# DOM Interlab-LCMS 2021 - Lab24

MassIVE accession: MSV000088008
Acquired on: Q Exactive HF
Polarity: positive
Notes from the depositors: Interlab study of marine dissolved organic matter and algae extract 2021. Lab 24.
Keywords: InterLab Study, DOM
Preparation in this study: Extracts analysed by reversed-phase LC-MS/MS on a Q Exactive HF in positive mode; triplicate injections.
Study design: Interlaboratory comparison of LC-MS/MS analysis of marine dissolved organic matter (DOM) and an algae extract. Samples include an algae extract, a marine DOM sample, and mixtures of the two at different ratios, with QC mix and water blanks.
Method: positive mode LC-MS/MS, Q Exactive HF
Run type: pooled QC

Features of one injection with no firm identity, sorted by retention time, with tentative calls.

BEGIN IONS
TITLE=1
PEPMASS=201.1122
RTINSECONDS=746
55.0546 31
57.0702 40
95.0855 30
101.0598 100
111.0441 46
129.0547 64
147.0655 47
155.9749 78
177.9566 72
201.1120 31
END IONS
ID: Possibly a dimer of the ion at 101.0598. Precursor loses C6H10O4 to 55.0546. Small ions: 147.0655 C6H11O4+, 129.0547 C6H9O3+, 111.0441 C6H7O2+, 101.0598 C5H9O2+, 95.0855 C7H11+, 57.0702 C4H9+, 55.0546 C4H7+.

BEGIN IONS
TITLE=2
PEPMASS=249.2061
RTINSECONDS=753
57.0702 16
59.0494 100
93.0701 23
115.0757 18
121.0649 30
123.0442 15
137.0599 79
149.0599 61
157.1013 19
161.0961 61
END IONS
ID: Likely formula C13H28O4 ([M+H]+, ion C13H29O4+).

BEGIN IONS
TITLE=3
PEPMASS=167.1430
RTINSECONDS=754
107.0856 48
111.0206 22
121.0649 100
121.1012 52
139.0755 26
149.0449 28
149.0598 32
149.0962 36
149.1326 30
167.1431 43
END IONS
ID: Composition C11H19O+; not identified further.

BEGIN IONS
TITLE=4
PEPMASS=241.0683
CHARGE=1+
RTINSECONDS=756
57.0702 14 C4H9+
69.0699 11 C5H9+
83.0856 10 C6H11+
97.1012 9
105.0337 7 C7H5O+
111.0806 7 C7H11O+
159.0651 20 C7H11O4+ (C2H3NaO2 lost)
181.0472 65 C7H10NaO4+ (C2H4O2 lost)
225.0435 8
241.0684 100 C9H14NaO6+ (precursor)
END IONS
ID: Ion formula probably C9H14NaO6+.
Chance of each structure for C9H14O6 [M+Na]+: triacetin, CC(=O)OCC(COC(C)=O)OC(C)=O, p=0.29; something else, p=0.71

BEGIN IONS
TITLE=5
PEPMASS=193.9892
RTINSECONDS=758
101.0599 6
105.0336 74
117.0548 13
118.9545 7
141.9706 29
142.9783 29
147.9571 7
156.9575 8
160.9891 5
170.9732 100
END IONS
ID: Reads as inorganic or metal-containing ion.

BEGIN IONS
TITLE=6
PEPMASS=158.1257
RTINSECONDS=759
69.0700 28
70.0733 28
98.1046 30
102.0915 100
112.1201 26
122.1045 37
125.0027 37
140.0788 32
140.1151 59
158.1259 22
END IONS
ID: Composition C9H17O2+; not identified further. The selected precursor is its M+1 isotope peak.

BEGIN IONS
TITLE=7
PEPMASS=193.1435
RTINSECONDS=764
57.0701 13 C4H9+
59.0494 100 C3H7O+
95.0855 14 C7H11+ (C2H10O4 lost)
109.1012 11 C8H13+ (CH8O4 lost)
117.0909 12 C6H13O2+ (C3H8O2 lost)
119.0854 10
133.1012 12
137.0598 16
137.0961 10
175.1482 24
END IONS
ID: Likely formula C9H20O4 ([M+H]+, ion C9H21O4+).
Chance of each structure for C9H20O4 [M+H]+: 2-[2-(2-hydroxypropoxy)propoxy]propan-1-ol, CC(O)COC(C)COC(C)CO, p=0.38; 2-[2-(3-hydroxypropoxy)propoxy]propan-1-ol, CC(CO)OCC(C)OCCCO, p=0.04; something else, p=0.58

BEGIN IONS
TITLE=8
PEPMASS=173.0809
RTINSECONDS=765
67.0544 47 C5H7+
95.0856 67 C7H11+ (CH2O4 lost)
109.1013 100
113.0597 33 C6H9O2+ (C2H4O2 lost)
117.0911 27 C6H13O2+ (C2O2 lost)
149.9615 37
155.0704 30 C8H11O3+ (H2O lost)
155.1067 42
167.9721 37
173.0802 76 C8H13O4+ (precursor)
END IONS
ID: Likely formula C8H12O4 ([M+H]+, ion C8H13O4+).

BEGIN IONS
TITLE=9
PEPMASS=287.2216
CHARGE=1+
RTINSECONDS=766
69.0700 40 C5H9+
73.9136 3
87.9170 3
111.1169 100 C8H15+
187.0349 8
199.1694 6 C12H23O2+ (C4H8O2 lost)
227.0667 4
248.2336 4
267.0808 3
270.9757 13
END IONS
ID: [M+H]+ of C16H30O4; probably 2,2,4-Trimethyl-1,3-pentadienol diisobutyrate, CC(C)C(=O)OCC(C)(C)C(OC(=O)C(C)C)C(C)C or a near isomer. Class: Carboxylic acids and derivatives.
Chance of each structure for C16H30O4 [M+H]+: 2,2,4-Trimethyl-1,3-pentadienol diisobutyrate, CC(C)C(=O)OCC(C)(C)C(OC(=O)C(C)C)C(C)C, p=0.45; something else, p=0.55

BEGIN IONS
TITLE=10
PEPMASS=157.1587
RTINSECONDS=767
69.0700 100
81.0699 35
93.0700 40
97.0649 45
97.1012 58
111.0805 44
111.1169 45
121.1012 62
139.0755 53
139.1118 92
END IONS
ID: Likely formula C10H20O ([M+H]+, ion C10H21O+).

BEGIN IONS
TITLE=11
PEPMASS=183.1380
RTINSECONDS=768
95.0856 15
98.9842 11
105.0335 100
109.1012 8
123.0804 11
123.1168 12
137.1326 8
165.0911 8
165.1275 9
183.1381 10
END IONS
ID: Likely formula C11H18O2 ([M+H]+, ion C11H19O2+). Some main peaks are unassigned, so the spectrum may be mixed.

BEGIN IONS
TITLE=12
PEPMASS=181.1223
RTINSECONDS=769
95.0856 8 C7H11+ (C4H6O2 lost)
105.0335 13
106.0369 25
107.0856 10 C8H11+ (C3H6O2 lost)
121.1012 18 C9H13+ (C2H4O2 lost)
123.0805 42 C8H11O+ (C3H6O lost)
135.1170 13 C10H15+ (CH2O2 lost)
163.1119 17 C11H15O+ (H2O lost)
163.1481 18
181.1224 100 C11H17O2+ (precursor)
END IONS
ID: Likely formula C11H16O2 ([M+H]+, ion C11H17O2+).

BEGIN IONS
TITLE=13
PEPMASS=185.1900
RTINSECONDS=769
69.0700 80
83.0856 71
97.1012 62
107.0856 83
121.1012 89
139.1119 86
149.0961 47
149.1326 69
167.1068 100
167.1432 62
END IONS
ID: Likely formula C12H24O ([M+H]+, ion C12H25O+).

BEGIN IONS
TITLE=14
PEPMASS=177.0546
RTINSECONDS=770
59.0494 3
95.0856 3
101.0598 8
121.1012 4
131.0856 8
146.9614 5
149.0234 100 C8H5O3+ (C2H4 lost)
159.0804 13
159.1169 4
177.0549 4 C10H9O3+ (precursor)
END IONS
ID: Tentatively Monoethyl phthalate, CCOC(=O)c1ccccc1C(=O)O or a related isomer (C10H10O4, [M+H-H2O]+).
Chance of each structure for C10H10O4 [M+H-H2O]+: Monoethyl phthalate, CCOC(=O)c1ccccc1C(=O)O, p=0.27; something else, p=0.73

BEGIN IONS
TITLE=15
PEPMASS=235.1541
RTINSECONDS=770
57.0701 26 C4H9+
95.0855 9 C7H11+
101.0598 100 C5H9O2+
123.0443 15 C7H7O2+
175.1483 9
179.1066 81
191.1793 9
217.0120 13
217.1952 40
218.1108 9
END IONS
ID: Ion formula probably C11H23O5+.

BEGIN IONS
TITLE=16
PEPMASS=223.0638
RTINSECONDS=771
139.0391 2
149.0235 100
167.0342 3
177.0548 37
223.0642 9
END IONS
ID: Probably not a sample metabolite as such: calcium adduct ion, CaC10H15O3+.

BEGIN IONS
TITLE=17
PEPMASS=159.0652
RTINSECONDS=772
57.0338 46 C3H5O+
81.0700 27 C6H9+ (CH2O4 lost)
89.0598 32 C4H9O2+ (C3H2O2 lost)
95.0856 72
99.0441 18 C5H7O2+ (C2H4O2 lost)
113.0962 29
117.0547 22 C5H9O3+ (C2H2O lost)
123.0804 22
141.0911 42
159.0653 100 C7H11O4+ (precursor)
END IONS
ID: Likely formula C7H10O4 ([M+H]+, ion C7H11O4+).

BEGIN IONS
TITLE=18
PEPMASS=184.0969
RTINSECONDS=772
69.0700 8 C5H9+
83.0857 8 C6H11+
97.1012 8 C7H13+ (C2HNO3 lost)
105.0336 38 C7H5O+ (C2H9NO2 lost)
106.0370 53
121.0649 59 C8H9O+ (CH5NO2 lost)
124.1205 7
125.0963 7 C8H13O+ (CHNO2 lost)
149.0599 100 C9H9O2+ (H2O + NH3 lost)
167.0556 10
END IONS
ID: Likely formula C9H10O3 ([M+NH4]+, ion C9H14NO3+).

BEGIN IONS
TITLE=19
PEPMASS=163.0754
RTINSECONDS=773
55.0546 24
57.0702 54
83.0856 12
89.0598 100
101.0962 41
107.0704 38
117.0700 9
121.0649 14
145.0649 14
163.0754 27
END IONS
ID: Composition C10H11O2+; not identified further.

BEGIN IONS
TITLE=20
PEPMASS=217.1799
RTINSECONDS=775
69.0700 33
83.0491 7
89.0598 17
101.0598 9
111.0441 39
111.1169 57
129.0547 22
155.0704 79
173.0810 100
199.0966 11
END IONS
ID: Likely formula C12H24O3 ([M+H]+, ion C12H25O3+).

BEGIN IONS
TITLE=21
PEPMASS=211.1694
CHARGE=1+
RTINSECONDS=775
81.0700 18 C6H9+
95.0855 40 C7H11+
105.0336 100
109.1012 40 C8H13+
123.1170 24 C9H15+ (C4H8O2 lost)
141.0914 20 C8H13O2+ (C5H10 lost)
151.1121 22 C10H15O+ (C3H8O lost)
165.0912 19
175.1482 25 C13H19+ (2 H2O lost)
211.1694 86 C13H23O2+ (precursor)
END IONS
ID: Likely formula C13H22O2 ([M+H]+, ion C13H23O2+).

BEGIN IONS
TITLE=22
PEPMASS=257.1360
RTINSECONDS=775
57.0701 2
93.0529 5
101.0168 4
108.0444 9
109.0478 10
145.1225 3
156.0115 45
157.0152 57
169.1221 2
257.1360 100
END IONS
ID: Ion formula probably C11H22NaO5+. This ion alone may not settle the call.

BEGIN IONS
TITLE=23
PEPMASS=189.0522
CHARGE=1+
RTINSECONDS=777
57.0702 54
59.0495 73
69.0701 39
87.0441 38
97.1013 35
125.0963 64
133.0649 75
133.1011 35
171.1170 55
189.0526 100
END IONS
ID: Composition C9H10NaO3+; not identified further. This ion alone may not settle the call.

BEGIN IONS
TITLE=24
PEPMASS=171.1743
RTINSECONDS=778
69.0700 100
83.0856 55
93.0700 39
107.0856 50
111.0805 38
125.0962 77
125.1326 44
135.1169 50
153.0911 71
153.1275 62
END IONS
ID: Likely formula C11H22O ([M+H]+, ion C11H23O+). Some main peaks are unassigned, so the spectrum may be mixed.

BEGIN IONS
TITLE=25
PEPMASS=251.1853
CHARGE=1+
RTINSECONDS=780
59.0494 100 C3H7O+
98.9842 46
117.0911 49 C6H13O2+
121.0285 11
139.0392 19
152.0471 13
191.1794 32
219.7808 11
233.1904 13
251.1855 16 C12H27O5+ (precursor)
END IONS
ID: Tentatively Tetrapropylene glycol, CC(O)COC(C)COC(C)COC(C)CO or a related isomer (C12H26O5, [M+H]+).
Chance of each structure for C12H26O5 [M+H]+: Tetrapropylene glycol, CC(O)COC(C)COC(C)COC(C)CO, p=0.30; CC(O)COC(C)COCC(C)OCC(C)O, p=0.08; CC(O)COCC(C)OC(C)COCC(C)O, p=0.03; something else, p=0.59

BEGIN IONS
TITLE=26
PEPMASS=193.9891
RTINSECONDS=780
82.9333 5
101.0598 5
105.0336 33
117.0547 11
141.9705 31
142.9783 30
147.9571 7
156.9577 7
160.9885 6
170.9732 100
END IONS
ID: Reads as inorganic or metal-containing ion.

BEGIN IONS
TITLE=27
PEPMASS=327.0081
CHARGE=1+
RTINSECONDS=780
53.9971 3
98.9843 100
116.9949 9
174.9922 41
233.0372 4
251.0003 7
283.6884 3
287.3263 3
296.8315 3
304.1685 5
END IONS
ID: Ion formula probably C9H19Cl3O4P+. Class: Organic phosphoric acids and derivatives.
Chance of each structure for C9H18Cl3O4P [M+H]+: Tris(1-chloro-2-propyl)phosphate, CC(CCl)OP(=O)(OC(C)CCl)OC(C)CCl, p=0.30; Tris(2-chloropropyl) phosphate, CC(Cl)COP(=O)(OCC(C)Cl)OCC(C)Cl, p=0.04; something else, p=0.66

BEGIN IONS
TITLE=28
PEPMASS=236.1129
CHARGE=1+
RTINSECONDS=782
57.0336 3
57.0701 2
98.0685 2
101.0599 4
117.0545 3
159.0653 100 C7H11O4+ (C2H7NO2 lost)
161.9135 2
180.1101 10
193.2121 2
218.1996 4
END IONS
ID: Tentatively triacetin, CC(=O)OCC(COC(C)=O)OC(C)=O or a related isomer (C9H14O6, [M+NH4]+).
Chance of each structure for C9H14O6 [M+NH4]+: triacetin, CC(=O)OCC(COC(C)=O)OC(C)=O, p=0.39; 1,1-diacetyloxypropan-2-yl acetate, CC(=O)OC(C)C(OC(C)=O)OC(C)=O, p=0.08; something else, p=0.53

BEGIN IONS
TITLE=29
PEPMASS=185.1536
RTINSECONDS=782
69.0700 73 C5H9+
83.0856 66 C6H11+
97.1012 52 C7H13+ (C4H8O2 lost)
107.0855 76 C8H11+ (C3H10O2 lost)
121.1012 75 C9H13+ (C2H8O2 lost)
139.1118 70 C9H15O+ (C2H6O lost)
149.1326 58 C11H17+ (2 H2O lost)
167.1068 100
167.1432 48 C11H19O+ (H2O lost)
185.1537 48 C11H21O2+ (precursor)
END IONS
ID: Composition C11H21O2+; not identified further.

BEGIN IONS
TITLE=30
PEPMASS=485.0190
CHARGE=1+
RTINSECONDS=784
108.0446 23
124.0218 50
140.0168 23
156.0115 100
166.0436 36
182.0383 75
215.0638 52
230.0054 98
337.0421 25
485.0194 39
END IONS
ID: Small ions: 108.0446 C6H6NO+.
